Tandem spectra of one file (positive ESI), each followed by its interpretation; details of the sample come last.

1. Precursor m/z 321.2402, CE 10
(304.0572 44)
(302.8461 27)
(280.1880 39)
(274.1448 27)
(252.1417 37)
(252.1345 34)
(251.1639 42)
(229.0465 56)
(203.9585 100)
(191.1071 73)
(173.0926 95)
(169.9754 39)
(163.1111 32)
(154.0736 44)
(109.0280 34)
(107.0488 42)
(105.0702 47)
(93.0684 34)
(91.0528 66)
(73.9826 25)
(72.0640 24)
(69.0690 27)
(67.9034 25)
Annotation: The ion is C20H33O3+. Some main peaks are unassigned, so the spectrum may be mixed. Elutes at 6.0 min.

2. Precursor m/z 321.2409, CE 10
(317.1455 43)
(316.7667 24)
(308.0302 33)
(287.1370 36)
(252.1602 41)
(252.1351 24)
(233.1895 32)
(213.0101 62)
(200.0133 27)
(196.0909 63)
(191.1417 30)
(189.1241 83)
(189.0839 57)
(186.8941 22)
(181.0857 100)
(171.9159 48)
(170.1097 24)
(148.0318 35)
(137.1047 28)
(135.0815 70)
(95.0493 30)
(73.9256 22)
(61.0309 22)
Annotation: Ion formula probably C20H33O3+. This scan alone may not settle the call. Some main peaks are unassigned, so the spectrum may be mixed. Elutes at 6.0 min.

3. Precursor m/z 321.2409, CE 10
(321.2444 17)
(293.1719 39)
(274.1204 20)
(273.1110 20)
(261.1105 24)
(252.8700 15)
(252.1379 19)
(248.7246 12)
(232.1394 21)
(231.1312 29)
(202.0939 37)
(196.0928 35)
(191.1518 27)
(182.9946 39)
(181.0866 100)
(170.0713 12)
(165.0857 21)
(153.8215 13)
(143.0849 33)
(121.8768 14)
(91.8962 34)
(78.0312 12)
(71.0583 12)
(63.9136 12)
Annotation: Ion formula probably C20H33O3+. This scan alone may not settle the call. Some main peaks are unassigned, so the spectrum may be mixed. Elutes at 6.0 min.

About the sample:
Acquired on: Waters SYNAPT G2-S
